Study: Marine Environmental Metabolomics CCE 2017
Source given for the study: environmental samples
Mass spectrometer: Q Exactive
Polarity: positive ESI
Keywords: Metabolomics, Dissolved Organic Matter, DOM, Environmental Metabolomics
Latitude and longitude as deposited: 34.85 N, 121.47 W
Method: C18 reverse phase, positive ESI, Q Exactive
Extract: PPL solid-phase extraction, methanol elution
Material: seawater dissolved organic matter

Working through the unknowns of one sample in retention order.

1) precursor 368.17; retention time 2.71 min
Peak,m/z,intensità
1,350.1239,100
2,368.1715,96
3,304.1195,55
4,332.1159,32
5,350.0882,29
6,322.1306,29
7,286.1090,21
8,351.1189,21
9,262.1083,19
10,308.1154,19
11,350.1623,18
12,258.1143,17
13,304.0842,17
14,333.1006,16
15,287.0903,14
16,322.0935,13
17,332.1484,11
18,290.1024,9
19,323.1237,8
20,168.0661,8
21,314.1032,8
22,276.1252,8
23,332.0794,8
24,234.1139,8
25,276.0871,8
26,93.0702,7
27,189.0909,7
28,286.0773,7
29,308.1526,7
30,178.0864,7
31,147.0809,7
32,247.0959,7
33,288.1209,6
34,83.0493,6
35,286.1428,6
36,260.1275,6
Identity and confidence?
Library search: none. No formula scored well. By mass alone: 168.0661 C8H10NO3+, 93.0702 C7H9+, 83.0493 C5H7O+.

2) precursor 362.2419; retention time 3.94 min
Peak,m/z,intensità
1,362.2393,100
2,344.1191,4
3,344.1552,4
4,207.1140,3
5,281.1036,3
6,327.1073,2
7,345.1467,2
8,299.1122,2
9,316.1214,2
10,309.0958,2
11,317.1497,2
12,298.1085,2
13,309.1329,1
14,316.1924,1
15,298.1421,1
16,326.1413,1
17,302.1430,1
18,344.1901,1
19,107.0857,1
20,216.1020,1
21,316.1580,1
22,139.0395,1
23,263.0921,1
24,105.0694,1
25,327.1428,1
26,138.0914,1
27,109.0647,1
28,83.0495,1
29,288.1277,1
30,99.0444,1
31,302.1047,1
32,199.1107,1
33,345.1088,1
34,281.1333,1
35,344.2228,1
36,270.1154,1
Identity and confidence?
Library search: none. No formula scored well. By mass alone: 139.0395 C7H7O3+, 138.0914 C8H12NO+, 109.0647 C7H9O+, 107.0857 C8H11+, 105.0694 C8H9+, 99.0444 C5H7O2+, 83.0495 C5H7O+.

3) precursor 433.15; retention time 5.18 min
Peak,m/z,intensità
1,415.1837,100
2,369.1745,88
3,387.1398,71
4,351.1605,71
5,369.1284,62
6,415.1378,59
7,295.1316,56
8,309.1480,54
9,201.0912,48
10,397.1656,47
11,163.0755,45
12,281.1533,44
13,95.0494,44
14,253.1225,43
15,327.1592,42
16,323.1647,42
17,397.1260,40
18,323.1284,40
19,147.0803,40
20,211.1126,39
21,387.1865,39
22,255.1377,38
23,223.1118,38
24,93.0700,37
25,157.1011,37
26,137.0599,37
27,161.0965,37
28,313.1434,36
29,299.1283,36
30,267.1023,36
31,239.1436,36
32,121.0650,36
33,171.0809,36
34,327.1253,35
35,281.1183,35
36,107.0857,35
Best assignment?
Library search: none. No formula scored well. By mass alone: 137.0599 C8H9O2+, 121.0650 C8H9O+, 107.0857 C8H11+, 95.0494 C6H7O+, 93.0700 C7H9+.

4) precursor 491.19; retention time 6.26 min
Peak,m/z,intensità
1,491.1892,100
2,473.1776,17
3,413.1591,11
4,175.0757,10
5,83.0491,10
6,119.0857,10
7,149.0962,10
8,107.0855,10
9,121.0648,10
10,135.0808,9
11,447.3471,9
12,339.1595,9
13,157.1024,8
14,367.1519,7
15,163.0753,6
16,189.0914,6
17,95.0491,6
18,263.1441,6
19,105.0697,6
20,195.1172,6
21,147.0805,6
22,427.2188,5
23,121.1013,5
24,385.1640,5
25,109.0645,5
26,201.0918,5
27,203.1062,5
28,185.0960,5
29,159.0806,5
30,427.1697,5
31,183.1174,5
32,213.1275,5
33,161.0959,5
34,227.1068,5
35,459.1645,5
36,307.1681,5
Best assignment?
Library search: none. No formula scored well. By mass alone: 149.0962 C10H13O+, 135.0808 C9H11O+, 121.1013 C9H13+, 121.0648 C8H9O+, 119.0857 C9H11+, 109.0645 C7H9O+, 107.0855 C8H11+, 105.0697 C8H9+, 95.0491 C6H7O+, 83.0491 C5H7O+.

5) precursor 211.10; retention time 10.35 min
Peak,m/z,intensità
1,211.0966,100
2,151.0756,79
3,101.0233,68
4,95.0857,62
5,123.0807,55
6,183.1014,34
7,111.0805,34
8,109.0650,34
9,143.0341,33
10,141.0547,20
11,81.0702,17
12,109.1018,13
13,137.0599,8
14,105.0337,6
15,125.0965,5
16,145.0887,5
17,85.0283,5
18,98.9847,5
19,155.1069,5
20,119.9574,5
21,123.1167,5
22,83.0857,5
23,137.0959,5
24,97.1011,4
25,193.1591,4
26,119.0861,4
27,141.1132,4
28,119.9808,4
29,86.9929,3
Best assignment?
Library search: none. No formula scored well. By mass alone: 123.1167 C9H15+, 109.1018 C8H13+, 97.1011 C7H13+, 95.0857 C7H11+, 83.0857 C6H11+, 81.0702 C6H9+.
